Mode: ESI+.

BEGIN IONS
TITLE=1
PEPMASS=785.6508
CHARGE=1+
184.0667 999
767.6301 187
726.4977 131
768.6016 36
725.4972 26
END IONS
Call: Best ion formula, uncertain: C45H90N2O6P+. A better scan would help confirm this. Much of the strong signal is not assigned to this ion. RT = 1305 s

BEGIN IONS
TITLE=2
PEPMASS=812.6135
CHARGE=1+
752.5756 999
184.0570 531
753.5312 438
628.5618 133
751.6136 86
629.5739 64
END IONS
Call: Composition C46H87NO8P+; not identified further. A better scan would help confirm this. RT = 1306 s

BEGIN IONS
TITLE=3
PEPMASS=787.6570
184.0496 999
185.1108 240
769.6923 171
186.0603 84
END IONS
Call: Tentatively the lipid SM 40:2;O2 (C45H89N2O6P, [M+H]+). The selected precursor is its M+2 isotope peak. RT = 1308 s

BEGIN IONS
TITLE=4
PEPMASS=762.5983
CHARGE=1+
184.0761 999 C12H10NO+
185.0500 201
743.6486 126
186.0582 91
END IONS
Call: Probably PC 34:0, C42H84NO8P, as [M+H]+. RT = 1310 s

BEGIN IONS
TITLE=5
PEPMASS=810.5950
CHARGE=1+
146.9817 999 C2H5NaO4P+
627.5313 750
605.5502 539
751.5234 210 C41H77NaO8P+ (loss of C3H9N)
184.0733 152
810.5970 71 C44H86NNaO8P+ precursor
467.2529 66 C23H41NaO6P+
469.2685 29
265.2524 25
END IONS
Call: Composition C44H86NNaO8P+; not identified further. A better scan would help confirm this. RT = 1312 s

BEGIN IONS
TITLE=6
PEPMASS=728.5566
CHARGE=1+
392.2799 999 C23H38NO4+
337.3239 239
710.6212 127
390.4733 30
392.9306 25
587.5439 23
END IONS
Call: Composition C41H79NO7P+; not identified further. Class: Glycerophospholipids. A better scan would help confirm this. RT = 1314 s

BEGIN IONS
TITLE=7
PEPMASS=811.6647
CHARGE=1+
184.0755 999 C12H10NO+
793.7443 140
752.6158 133 C44H85N2O5P+•
794.7086 116
184.9852 69
753.5927 38
628.5773 21
END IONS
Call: Probably SM 42:3;O2, C47H91N2O6P, as [M+H]+. RT = 1317 s

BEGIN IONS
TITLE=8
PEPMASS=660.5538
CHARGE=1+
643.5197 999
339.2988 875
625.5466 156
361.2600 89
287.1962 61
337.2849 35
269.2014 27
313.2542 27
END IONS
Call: Best ion formula, uncertain: C41H74NO5+. A better scan would help confirm this. RT = 1324 s

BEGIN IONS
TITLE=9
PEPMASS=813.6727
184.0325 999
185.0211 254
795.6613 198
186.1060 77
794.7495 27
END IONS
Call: Best ion formula, uncertain: C47H92N2O6P+. The selected precursor is its M+2 isotope peak. RT = 1326 s

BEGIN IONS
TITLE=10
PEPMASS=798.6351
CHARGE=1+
184.0279 999 C8H9O3P+•
739.4928 120
615.5098 24
510.4194 23
END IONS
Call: Best ion formula, uncertain: C46H89NO7P+. A better scan would help confirm this. RT = 1327 s

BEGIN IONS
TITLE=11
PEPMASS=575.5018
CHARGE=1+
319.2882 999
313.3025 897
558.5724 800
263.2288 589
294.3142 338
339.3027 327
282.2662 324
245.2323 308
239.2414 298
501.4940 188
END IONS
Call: Best ion formula, uncertain: C37H67O4+. Much of the strong signal is not assigned to this ion. RT = 1334 s

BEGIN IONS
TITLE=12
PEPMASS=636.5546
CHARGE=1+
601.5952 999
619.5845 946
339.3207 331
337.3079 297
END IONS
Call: Best ion formula, uncertain: C39H74NO5+. A better scan would help confirm this. Much of the strong signal is not assigned to this ion. RT = 1337 s

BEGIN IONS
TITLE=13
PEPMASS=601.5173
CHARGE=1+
601.5192 999 C39H69O4+ precursor
95.0853 212 C7H11+
109.1011 160 C8H13+
545.4935 154 C36H65O3+ (loss of C3H4O)
263.2372 138 C18H31O+
121.1012 126 C9H13+
135.1170 112 C10H15+
527.4828 100 C36H63O2+ (loss of C3H6O2)
123.1169 99 C9H15+
149.1326 78 C11H17+
END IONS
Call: Likely formula C39H70O5 ([M+H-H2O]+, ion C39H69O4+). RT = 1338 s

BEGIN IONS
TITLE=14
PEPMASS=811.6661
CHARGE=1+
184.0520 999
751.6332 348 C46H88O5P+ (loss of CH4N2O)
752.6228 234
793.7037 201
628.6599 31
627.6071 27
750.7103 22
END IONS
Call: Probably SM 42:3;O2, C47H91N2O6P, as [M+H]+. A better scan would help confirm this. RT = 1342 s

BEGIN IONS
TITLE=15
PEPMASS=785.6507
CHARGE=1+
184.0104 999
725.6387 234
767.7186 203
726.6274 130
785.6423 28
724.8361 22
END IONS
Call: Best ion formula, uncertain: C45H90N2O6P+. A better scan would help confirm this. RT = 1345 s

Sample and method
Organism or sample type: Homo sapiens
Extract: modified Folch chloroform/methanol
Material: plasma
Method: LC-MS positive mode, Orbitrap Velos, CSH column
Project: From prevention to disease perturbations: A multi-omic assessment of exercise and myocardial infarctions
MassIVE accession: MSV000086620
